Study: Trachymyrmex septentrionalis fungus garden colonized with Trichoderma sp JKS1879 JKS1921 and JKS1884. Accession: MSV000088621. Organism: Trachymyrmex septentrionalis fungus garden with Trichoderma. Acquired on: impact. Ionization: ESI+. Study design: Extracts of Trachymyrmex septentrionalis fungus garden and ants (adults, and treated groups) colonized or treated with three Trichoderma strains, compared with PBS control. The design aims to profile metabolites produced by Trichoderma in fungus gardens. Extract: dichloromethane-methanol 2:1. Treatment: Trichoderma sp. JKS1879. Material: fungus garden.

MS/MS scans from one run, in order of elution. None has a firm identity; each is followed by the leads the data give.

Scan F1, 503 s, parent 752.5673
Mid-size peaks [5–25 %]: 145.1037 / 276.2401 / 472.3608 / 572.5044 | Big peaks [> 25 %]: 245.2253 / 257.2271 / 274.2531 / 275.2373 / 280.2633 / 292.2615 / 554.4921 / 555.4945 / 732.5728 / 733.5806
Likely the lipid HexCer 37:4;O3 (C43H77NO9, [M+H]+). Estimated probability 0.76.
Peak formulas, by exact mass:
257.2271 = C19H29+
274.2531 = C19H32N+
275.2373 = C19H31O+
280.2633 = C18H34NO+
472.3608 = C30H48O4+•

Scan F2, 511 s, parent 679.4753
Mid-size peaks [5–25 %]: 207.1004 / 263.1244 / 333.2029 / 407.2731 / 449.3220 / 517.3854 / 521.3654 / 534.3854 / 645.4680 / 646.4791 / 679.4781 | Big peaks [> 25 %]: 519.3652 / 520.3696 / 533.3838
Best ion formula, uncertain: C37H68NaO9+. Estimated probability 0.56.
Peak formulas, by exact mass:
207.1004 = C10H16NaO3+
333.2029 = C18H30NaO4+
517.3854 = C30H54NaO5+
519.3652 = C29H52NaO6+
533.3838 = C30H54NaO6+
679.4781 = precursor

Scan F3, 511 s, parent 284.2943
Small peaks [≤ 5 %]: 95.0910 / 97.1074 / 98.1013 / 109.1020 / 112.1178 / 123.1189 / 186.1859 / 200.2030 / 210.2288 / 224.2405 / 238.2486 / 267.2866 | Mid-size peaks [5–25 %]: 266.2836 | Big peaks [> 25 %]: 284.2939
Composition C18H38NO+; not identified further. A better scan would help confirm this.

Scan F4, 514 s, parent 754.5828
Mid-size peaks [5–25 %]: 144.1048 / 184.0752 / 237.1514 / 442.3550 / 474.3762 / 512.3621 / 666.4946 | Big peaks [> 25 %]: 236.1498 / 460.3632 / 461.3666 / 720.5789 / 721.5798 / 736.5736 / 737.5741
C43H80NO9+; most likely C43H79NO9 as [M+H]+. No structure assigned. A better scan would help confirm this. Estimated probability 0.89.
Peak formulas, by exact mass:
184.0752 = C9H12O4+•
236.1498 = C10H22NO5+
442.3550 = C25H48NO5+
460.3632 = C25H50NO6+
474.3762 = C30H50O4+•
512.3621 = C28H50NO7+
666.4946 = C38H68NO8+ (C5H12O lost)
736.5736 = C43H78NO8+ (H2O lost)

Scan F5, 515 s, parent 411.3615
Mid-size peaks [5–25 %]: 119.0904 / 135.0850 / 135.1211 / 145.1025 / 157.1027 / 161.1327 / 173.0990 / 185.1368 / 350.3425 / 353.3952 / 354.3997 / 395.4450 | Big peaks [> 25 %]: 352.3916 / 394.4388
Composition C29H47O+; not identified further. A better scan would help confirm this. Some main peaks are unassigned, so the spectrum may be mixed.

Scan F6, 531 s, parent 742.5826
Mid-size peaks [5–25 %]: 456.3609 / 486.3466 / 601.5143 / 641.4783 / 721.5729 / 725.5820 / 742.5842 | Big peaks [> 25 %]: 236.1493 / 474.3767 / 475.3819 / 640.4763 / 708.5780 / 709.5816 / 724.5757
Best ion formula, uncertain: C42H80NO9+. A better scan would help confirm this.

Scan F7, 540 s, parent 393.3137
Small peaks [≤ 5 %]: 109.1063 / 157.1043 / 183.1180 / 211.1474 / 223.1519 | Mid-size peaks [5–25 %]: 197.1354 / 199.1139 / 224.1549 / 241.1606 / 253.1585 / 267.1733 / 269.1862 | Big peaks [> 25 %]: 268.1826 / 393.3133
Best ion formula, uncertain: C28H41O+. A better scan would help confirm this. Estimated probability 0.84.
Ranked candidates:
0.18 Ergosta-4,6,8(14),22-tetraen-3-one, CC(C)C(C)C=CC(C)C1CCC2=C3C=CC4=CC(=O)CCC4(C)C3CCC21C as [M+H]+
0.15 Ergosterol peroxide, CC(C)C(C)C=CC(C)C1CCC2C1(C)CCC1C23C=CC2(CC(O)CCC12C)OO3 as [M+H-2H2O]+
0.67 not listed
Peak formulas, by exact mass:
183.1180 = C14H15+
199.1139 = C14H15O+
241.1606 = C17H21O+
253.1585 = C18H21O+
268.1826 = C19H24O+•
393.3133 = precursor

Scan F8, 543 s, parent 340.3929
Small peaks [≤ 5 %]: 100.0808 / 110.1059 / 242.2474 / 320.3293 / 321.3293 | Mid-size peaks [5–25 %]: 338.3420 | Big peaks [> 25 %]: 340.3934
Best ion formula, uncertain: C23H50N+. A better scan would help confirm this.

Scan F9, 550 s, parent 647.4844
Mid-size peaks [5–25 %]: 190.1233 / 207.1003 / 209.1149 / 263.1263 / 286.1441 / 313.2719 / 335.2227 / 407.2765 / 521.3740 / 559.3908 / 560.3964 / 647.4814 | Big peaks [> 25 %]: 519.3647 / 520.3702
No annotation.

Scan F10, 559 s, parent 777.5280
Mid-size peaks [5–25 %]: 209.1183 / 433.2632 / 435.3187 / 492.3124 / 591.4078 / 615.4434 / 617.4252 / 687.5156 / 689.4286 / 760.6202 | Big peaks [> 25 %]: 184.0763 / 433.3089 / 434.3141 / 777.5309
Best ion formula, uncertain: C43H78KO9+. Another ion of the same compound would help confirm this. Estimated probability 0.62.
Peak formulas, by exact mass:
209.1183 = C12H17O3+
433.3089 = C25H46KO3+
591.4078 = C33H60KO6+
615.4434 = C36H64KO5+
617.4252 = C35H62KO6+
777.5309 = precursor

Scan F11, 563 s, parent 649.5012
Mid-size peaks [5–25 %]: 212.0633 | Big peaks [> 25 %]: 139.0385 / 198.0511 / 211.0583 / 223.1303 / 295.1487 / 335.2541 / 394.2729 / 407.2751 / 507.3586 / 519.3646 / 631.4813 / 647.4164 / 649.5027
Best ion formula, uncertain: C37H70NaO7+.
Peak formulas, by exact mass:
211.0583 = C8H12NaO5+
223.1303 = C11H20NaO3+
519.3646 = C29H52NaO6+
649.5027 = precursor

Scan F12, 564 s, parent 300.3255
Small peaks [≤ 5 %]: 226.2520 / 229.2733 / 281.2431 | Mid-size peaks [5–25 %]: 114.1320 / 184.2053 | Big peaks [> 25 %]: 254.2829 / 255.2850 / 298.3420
Composition C19H42NO+; not identified further. A better scan would help confirm this.

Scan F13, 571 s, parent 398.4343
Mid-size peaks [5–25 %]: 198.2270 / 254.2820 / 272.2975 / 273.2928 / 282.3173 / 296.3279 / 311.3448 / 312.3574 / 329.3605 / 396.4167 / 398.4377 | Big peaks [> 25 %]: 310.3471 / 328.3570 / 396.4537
Best ion formula, uncertain: C26H56NO+. Estimated probability 0.84.
Peak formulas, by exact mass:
272.2975 = C17H38NO+
282.3173 = C19H40N+
310.3471 = C21H44N+ (C5H12O lost)
328.3570 = C21H46NO+ (C5H10 lost)
398.4377 = precursor

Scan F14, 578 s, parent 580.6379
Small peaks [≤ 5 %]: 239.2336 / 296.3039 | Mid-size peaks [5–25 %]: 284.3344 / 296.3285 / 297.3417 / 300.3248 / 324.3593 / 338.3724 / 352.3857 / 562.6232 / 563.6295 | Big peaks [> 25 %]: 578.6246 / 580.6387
Best ion formula, uncertain: C39H82NO+.

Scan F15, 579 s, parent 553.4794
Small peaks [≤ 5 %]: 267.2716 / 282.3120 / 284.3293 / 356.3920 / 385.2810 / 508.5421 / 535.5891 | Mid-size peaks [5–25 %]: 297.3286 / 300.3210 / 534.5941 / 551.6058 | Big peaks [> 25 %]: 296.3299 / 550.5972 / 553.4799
Best ion formula, uncertain: C32H66NaO5+. Another ion of the same compound would help confirm this.

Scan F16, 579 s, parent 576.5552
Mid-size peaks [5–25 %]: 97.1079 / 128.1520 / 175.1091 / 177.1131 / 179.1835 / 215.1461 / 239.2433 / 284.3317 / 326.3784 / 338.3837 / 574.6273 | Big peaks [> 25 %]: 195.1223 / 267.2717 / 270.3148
Best ion formula, uncertain: C34H74NO5+. A better scan would help confirm this.

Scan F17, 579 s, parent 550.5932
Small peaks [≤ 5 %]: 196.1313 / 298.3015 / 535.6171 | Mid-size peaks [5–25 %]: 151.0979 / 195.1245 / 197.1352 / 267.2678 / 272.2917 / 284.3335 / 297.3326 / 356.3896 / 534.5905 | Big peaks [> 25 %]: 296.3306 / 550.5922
Best ion formula, uncertain: C37H76NO+. A better scan would help confirm this.

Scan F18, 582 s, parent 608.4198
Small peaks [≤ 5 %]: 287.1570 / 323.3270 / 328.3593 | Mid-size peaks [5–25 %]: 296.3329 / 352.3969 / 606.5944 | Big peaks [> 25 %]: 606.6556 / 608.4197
Best ion formula, uncertain: C36H60NNaO3P+. Another ion of the same compound would help confirm this.

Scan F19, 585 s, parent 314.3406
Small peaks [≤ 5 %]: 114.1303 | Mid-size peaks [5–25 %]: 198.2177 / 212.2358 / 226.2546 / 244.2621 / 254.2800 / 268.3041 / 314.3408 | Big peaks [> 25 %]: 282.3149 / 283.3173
Ranked ion formulas (unconfirmed): C20H44NO+ (33% of fragment height). Mass differences fit CH4O to 282.3149.

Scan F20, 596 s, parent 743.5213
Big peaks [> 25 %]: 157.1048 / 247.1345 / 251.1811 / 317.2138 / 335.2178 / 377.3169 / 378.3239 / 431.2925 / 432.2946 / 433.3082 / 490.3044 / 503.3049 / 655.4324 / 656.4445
Ranked ion formulas (unconfirmed): C43H71N2O8+ (91% of fragment height).

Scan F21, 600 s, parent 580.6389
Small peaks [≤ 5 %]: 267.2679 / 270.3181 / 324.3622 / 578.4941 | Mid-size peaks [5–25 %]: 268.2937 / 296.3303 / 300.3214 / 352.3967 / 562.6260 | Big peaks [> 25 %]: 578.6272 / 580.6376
Best ion formula, uncertain: C39H82NO+.

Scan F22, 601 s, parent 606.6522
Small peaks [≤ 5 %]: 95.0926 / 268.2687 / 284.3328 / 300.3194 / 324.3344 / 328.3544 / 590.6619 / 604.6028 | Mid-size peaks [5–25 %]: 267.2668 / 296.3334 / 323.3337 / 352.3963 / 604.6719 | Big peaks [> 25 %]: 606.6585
Reads as siloxane background ion. A better scan would help confirm this. Estimated probability 0.93.

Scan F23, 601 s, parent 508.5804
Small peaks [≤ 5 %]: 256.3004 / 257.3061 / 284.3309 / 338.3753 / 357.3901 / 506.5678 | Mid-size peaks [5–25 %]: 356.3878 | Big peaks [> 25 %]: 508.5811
Composition C35H74N+; not identified further. A better scan would help confirm this.

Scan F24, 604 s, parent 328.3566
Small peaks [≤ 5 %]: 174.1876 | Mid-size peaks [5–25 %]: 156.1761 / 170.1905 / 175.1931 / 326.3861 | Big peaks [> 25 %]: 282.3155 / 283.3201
Best ion formula, uncertain: C21H46NO+. The call may need more than this one scan. Estimated probability 0.59.
Peak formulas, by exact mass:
156.1761 = C10H22N+
170.1905 = C11H24N+
282.3155 = C19H40N+ (C2H6O lost)

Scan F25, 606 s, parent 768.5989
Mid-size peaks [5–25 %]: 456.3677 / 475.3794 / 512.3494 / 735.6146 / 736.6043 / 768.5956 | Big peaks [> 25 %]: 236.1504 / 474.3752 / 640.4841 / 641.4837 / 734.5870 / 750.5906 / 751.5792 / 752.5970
Mass differences fit NH3 to 751.5792, H2O to 750.5906.

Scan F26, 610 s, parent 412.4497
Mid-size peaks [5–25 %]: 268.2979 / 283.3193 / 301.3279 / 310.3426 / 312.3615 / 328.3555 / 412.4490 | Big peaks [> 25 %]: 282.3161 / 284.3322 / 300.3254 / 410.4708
Best ion formula, uncertain: C27H58NO+. A better scan would help confirm this. Estimated probability 0.75.
Peak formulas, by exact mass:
282.3161 = C19H40N+
284.3322 = C19H42N+
300.3254 = C19H42NO+
412.4490 = precursor

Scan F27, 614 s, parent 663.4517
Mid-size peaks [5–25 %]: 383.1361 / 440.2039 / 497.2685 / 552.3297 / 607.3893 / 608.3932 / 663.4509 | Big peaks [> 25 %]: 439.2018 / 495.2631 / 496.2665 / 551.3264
Best ion formula, uncertain: C42H64O4P+. Another ion of the same compound would help confirm this.

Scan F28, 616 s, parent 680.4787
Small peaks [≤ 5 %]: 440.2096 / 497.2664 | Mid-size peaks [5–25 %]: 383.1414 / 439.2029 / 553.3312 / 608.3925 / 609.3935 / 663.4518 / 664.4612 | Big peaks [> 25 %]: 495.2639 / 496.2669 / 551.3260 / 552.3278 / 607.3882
Best ion formula, uncertain: C42H67NO4P+.

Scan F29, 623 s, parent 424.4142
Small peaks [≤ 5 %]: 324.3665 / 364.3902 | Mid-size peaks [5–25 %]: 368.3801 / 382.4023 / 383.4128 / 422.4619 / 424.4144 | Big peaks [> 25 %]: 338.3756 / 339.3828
Best ion formula, uncertain: C27H54NO2+. A better scan would help confirm this.
